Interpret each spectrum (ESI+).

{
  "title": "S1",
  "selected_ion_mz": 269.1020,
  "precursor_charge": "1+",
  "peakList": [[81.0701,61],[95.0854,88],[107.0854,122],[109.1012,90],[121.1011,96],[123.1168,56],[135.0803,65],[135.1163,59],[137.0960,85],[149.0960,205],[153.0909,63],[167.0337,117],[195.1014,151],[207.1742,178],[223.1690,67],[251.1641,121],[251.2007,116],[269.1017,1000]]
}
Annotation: C13H17O6+; most likely C13H16O6 as [M+H]+. No structure assigned. Confidence 0.83. RT = 9.5 min.
Annotated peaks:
  81.0701 C6H9+
  95.0854 C7H11+
  107.0854 C8H11+
  109.1012 C8H13+
  121.1011 C9H13+
  123.1168 C9H15+
  135.0803 C9H11O+
  135.1163 C10H15+
  137.0960 C9H13O+
  149.0960 C10H13O+
  153.0909 C9H13O2+
  167.0337 C8H7O4+
  195.1014 C11H15O3+ loss of C2H2O3
  269.1017 precursor

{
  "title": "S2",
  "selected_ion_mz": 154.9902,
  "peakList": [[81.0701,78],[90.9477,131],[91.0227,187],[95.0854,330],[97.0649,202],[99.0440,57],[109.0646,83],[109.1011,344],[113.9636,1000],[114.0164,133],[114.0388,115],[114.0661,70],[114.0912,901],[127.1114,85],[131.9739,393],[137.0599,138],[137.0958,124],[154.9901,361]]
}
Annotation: Reads as iron adduct ion (FeC4H7N2O+). This scan alone may not settle the call. Confidence 0.94. RT = 9.6 min

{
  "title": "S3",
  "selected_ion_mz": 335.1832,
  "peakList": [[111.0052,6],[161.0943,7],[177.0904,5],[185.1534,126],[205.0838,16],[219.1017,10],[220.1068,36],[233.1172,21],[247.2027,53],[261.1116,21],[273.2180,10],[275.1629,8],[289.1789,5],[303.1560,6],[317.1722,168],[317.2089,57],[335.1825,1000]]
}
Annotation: Ion formula probably C17H28NaO5+. Another ion of the same compound would help confirm this. Confidence 0.86. RT = 9.7 min.
Annotated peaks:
  161.0943 C9H14NaO+
  185.1534 C11H21O2+
  205.0838 C10H14NaO3+
  233.1172 C14H17O3+
  247.2027 C15H28NaO+ loss of C2O4
  317.1722 C17H26NaO4+ loss of H2O
  335.1825 precursor

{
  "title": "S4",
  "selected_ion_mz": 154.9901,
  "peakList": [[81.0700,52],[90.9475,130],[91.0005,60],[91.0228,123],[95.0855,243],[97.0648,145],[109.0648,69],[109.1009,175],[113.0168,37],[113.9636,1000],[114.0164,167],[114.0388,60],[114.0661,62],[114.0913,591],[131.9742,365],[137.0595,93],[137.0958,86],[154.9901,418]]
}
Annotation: Reads as iron adduct ion (FeC4H7N2O+). Confidence 0.92. RT = 9.7 min

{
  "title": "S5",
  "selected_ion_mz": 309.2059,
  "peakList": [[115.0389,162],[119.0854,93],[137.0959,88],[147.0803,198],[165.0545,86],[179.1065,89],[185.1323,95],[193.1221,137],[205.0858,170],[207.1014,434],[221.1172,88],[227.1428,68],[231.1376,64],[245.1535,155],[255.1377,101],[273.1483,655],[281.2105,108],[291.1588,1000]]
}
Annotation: Ion formula probably C18H29O4+. Much of the strong signal is not assigned to this ion. RT = 9.8 min

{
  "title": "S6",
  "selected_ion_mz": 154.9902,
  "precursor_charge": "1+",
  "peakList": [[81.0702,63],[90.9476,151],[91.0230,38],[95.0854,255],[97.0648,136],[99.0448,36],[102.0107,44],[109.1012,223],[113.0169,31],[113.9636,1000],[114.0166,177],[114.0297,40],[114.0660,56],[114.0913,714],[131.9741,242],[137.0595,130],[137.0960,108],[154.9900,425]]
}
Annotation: Reads as iron adduct ion (FeC4H7N2O+). Confidence 0.92. RT = 9.9 min

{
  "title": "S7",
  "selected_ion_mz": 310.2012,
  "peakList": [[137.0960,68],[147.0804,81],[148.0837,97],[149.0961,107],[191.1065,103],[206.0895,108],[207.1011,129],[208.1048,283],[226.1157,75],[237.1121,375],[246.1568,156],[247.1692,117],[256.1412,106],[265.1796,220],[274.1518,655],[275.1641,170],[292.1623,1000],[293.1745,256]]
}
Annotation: Ion formula probably C17H28NO4+. Much of the strong signal is not assigned to this ion. RT = 9.9 min

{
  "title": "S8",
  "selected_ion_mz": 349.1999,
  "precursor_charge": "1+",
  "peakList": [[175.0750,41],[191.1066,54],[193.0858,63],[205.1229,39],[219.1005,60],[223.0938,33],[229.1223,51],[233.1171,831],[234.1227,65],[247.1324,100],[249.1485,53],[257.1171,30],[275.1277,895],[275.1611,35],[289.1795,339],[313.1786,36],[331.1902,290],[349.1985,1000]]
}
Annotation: Precursor loses H2O to 331.1902, C2H4O2 to 289.1795. Tentative formulas, best first: C20H29O5+, score 0.81. Under C20H29O5+: assigned ions: 331.1902 C20H27O4+, 289.1795 C18H25O3+, 275.1277 C16H19O4+, 249.1485 C15H21O3+, 247.1324 C15H19O3+, 233.1171 C14H17O3+, 229.1223 C15H17O2+, 219.1005 C13H15O3+, 205.1229 C13H17O2+, 193.0858 C11H13O3+, 191.1066 C12H15O2+, 175.0750 C11H11O2+. RT = 9.9 min

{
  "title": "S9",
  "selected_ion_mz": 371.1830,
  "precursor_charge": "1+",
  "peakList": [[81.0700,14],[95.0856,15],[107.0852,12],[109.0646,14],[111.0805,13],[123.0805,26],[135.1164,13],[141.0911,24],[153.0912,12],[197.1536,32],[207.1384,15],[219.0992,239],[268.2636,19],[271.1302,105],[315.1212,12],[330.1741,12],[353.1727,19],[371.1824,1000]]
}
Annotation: Ion formula probably C20H28NaO5+. Confidence 0.80. RT = 9.9 min.
Annotated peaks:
  81.0700 C6H9+
  95.0856 C7H11+
  107.0852 C8H11+
  109.0646 C7H9O+
  111.0805 C7H11O+
  135.1164 C10H15+
  141.0911 C8H13O2+
  153.0912 C9H13O2+
  197.1536 C12H21O2+
  207.1384 C13H19O2+
  219.0992 C11H16NaO3+
  271.1302 C15H20NaO3+
  353.1727 C20H26NaO4+ loss of H2O
  371.1824 precursor

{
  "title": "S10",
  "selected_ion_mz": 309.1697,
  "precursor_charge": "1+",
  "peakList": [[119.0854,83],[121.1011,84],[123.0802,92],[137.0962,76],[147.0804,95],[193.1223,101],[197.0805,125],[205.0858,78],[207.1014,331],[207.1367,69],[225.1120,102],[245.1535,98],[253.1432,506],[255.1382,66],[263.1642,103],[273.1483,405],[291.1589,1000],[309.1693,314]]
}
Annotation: C17H25O5+; most likely C17H24O5 as [M+H]+. No structure assigned. This scan alone may not settle the call. Confidence 0.80. RT = 9.9 min.
Annotated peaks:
  119.0854 C9H11+
  121.1011 C9H13+
  137.0962 C9H13O+
  147.0804 C10H11O+
  193.1223 C12H17O2+
  197.0805 C10H13O4+
  205.0858 C12H13O3+
  207.1014 C12H15O3+
  225.1120 C12H17O4+ loss of C5H8O
  245.1535 C16H21O2+ loss of CH2O2 + H2O
  253.1432 C14H21O4+ loss of C3H4O
  255.1382 C17H19O2+ loss of 3 H2O
  263.1642 C16H23O3+ loss of CH2O2
  273.1483 C17H21O3+ loss of 2 H2O
  291.1589 C17H23O4+ loss of H2O
  309.1693 precursor

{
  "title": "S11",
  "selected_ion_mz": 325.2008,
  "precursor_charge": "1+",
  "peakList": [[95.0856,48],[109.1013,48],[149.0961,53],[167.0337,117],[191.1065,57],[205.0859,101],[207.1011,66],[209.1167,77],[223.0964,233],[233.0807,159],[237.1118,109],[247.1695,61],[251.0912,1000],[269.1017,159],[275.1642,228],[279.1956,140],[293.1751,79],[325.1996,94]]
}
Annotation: C18H29O5+; most likely C18H28O5 as [M+H]+. No structure assigned. Much of the strong signal is not assigned to this ion. RT = 9.9 min

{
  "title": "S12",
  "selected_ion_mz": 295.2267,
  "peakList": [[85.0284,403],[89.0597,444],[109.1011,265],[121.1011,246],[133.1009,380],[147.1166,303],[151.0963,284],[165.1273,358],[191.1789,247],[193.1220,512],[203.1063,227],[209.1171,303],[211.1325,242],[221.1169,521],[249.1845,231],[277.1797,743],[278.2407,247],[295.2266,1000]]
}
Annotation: Ion formula probably C18H31O3+. Confidence 0.85. RT = 10.0 min.
Annotated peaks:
  85.0284 C4H5O2+
  109.1011 C8H13+
  121.1011 C9H13+
  133.1009 C10H13+
  147.1166 C11H15+
  165.1273 C11H17O+
  191.1789 C14H23+
  193.1220 C12H17O2+
  209.1171 C12H17O3+ loss of C6H14
  211.1325 C12H19O3+ loss of C6H12
  249.1845 C16H25O2+ loss of C2H6O
  295.2266 precursor

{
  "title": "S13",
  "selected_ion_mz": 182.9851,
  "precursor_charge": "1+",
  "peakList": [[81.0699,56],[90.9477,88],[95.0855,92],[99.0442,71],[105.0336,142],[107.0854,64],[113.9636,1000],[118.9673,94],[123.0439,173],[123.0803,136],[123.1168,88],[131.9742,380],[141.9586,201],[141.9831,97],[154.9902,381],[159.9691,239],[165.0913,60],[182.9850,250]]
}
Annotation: Reads as iron adduct ion (FeC5H7N2O2+). This scan alone may not settle the call. Confidence 0.92. RT = 10.0 min

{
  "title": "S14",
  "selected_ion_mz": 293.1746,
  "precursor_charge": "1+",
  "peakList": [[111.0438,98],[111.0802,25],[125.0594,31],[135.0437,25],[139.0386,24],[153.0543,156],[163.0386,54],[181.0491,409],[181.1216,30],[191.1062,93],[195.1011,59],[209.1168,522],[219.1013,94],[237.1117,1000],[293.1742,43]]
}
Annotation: C17H25O4+; most likely C17H24O4 as [M+H]+. No structure assigned. Confidence 0.84. RT = 10.0 min.
Annotated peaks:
  111.0438 C6H7O2+
  153.0543 C8H9O3+
  163.0386 C9H7O3+
  181.0491 C9H9O4+
  191.1062 C12H15O2+
  195.1011 C11H15O3+ loss of C6H10O
  209.1168 C12H17O3+ loss of C5H8O
  219.1013 C13H15O3+ loss of C4H10O
  237.1117 C13H17O4+ loss of C4H8
  293.1742 precursor

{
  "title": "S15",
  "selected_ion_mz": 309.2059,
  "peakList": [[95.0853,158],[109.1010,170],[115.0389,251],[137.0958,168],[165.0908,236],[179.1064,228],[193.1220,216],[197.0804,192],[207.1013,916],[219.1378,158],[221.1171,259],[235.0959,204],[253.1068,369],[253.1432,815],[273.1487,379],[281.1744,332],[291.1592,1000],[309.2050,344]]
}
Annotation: Ion formula C18H29O4+; adduct and structure open. Confidence 0.95. RT = 10.0 min.
Annotated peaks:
  95.0853 C7H11+
  109.1010 C8H13+
  115.0389 C5H7O3+
  137.0958 C9H13O+
  165.0908 C10H13O2+
  179.1064 C11H15O2+
  193.1220 C12H17O2+
  197.0804 C10H13O4+
  207.1013 C12H15O3+
  219.1378 C14H19O2+ loss of C4H10O2
  221.1171 C13H17O3+ loss of C5H12O
  253.1432 C14H21O4+ loss of C4H8
  281.1744 C16H25O4+ loss of C2H4
  309.2050 precursor

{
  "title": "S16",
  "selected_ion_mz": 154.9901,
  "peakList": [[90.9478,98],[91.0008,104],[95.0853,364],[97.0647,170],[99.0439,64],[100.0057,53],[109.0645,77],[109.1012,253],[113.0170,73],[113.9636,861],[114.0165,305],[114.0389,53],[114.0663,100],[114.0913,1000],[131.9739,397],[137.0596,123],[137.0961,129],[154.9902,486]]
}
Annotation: Reads as iron adduct ion (FeC4H7N2O+). Confidence 0.96. RT = 10.1 min

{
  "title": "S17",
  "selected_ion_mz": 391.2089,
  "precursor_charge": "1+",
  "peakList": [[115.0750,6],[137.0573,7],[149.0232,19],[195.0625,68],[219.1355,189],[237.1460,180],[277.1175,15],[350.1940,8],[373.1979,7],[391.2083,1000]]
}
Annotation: Ion formula probably C20H32NaO6+. Confidence 0.84. RT = 10.1 min.
Annotated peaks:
  149.0232 C8H5O3+
  195.0625 C8H12NaO4+
  219.1355 C12H20NaO2+
  237.1460 C12H22NaO3+
  391.2083 precursor

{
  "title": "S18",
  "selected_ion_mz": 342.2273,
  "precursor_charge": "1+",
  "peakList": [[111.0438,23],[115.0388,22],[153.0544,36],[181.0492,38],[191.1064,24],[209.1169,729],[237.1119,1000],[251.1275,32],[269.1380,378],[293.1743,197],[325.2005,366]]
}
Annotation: C18H32NO5+; most likely C18H28O5 as [M+NH4]+. No structure assigned. Confidence 0.95. RT = 10.1 min.
Annotated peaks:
  209.1169 C12H17O3+
  269.1380 C14H21O5+ loss of C4H11N
  293.1743 C17H25O4+ loss of CH7NO
  325.2005 C18H29O5+ loss of NH3

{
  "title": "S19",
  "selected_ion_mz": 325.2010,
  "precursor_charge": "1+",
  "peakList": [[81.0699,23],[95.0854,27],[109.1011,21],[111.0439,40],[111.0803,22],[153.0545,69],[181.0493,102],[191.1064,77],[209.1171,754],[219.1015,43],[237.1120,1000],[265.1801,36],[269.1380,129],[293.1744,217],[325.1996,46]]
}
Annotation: Ion formula probably C18H29O5+. Confidence 0.84. RT = 10.2 min.
Annotated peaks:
  153.0545 C8H9O3+
  181.0493 C9H9O4+
  191.1064 C12H15O2+
  209.1171 C12H17O3+
  237.1120 C13H17O4+ loss of C5H12O
  269.1380 C14H21O5+ loss of C4H8
  293.1744 C17H25O4+ loss of CH4O
  325.1996 precursor

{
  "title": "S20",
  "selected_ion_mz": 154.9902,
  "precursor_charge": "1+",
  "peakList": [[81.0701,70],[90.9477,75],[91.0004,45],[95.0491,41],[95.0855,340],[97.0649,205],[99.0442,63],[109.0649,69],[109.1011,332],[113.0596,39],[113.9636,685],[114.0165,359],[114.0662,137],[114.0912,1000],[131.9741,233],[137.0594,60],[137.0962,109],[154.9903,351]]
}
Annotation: Reads as iron adduct ion (FeC4H7N2O+). Confidence 0.96. RT = 10.2 min

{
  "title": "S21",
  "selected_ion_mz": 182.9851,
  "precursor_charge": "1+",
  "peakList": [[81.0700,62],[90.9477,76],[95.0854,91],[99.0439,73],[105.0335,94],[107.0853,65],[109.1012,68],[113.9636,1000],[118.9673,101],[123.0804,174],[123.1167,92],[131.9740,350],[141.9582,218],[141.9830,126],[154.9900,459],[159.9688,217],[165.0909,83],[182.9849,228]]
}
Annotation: Reads as iron adduct ion (FeC5H7N2O2+). Confidence 0.93. RT = 10.2 min

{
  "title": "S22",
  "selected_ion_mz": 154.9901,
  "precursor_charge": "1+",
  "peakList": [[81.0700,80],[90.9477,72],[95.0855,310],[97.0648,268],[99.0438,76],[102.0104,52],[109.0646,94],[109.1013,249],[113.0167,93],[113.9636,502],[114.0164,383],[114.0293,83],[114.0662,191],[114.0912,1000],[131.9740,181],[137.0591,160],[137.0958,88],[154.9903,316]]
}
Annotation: Reads as iron adduct ion (FeC4H7N2O+). This scan alone may not settle the call. Confidence 0.94. RT = 10.3 min

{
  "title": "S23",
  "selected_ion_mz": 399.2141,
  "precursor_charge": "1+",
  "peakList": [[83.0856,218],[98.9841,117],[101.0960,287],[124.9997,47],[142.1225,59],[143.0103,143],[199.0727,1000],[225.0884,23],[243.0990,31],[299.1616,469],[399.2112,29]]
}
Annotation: Low-mass fragments fit 142.1225 C8H16NO+, 101.0960 C6H13O+, 83.0856 C6H11+. Tentative formulas, best first: C17H36O8P+, score 0.49; C22H32NaO5+, score 0.17. RT = 10.4 min

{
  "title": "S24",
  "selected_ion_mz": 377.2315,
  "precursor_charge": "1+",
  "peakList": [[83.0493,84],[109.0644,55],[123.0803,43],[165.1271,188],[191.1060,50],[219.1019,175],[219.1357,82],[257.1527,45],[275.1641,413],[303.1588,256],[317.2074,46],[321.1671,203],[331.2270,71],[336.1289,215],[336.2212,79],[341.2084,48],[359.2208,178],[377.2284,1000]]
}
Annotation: Precursor loses H2O to 359.2208, CH2O2 to 331.2270. Low-mass fragments fit 165.1271 C11H17O+, 109.0644 C7H9O+, 83.0493 C5H7O+. RT = 10.5 min

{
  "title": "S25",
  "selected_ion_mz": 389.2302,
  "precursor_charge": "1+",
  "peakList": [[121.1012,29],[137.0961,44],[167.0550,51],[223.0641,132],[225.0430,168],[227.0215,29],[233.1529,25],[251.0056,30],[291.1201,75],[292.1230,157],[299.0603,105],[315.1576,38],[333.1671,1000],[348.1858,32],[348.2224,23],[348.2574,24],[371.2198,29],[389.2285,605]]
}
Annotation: Ion formula probably C21H34NaO5+. Confidence 0.75. RT = 10.5 min.
Annotated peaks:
  137.0961 C9H13O+
  291.1201 C14H20NaO5+ loss of C7H14
  333.1671 C17H26NaO5+ loss of C4H8
  389.2285 precursor

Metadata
Instrument: Q Exactive
Run type: blank
Study: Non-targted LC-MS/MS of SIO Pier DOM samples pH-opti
Keywords: DOM, non-targted metabolomics, San Diego, Ocean
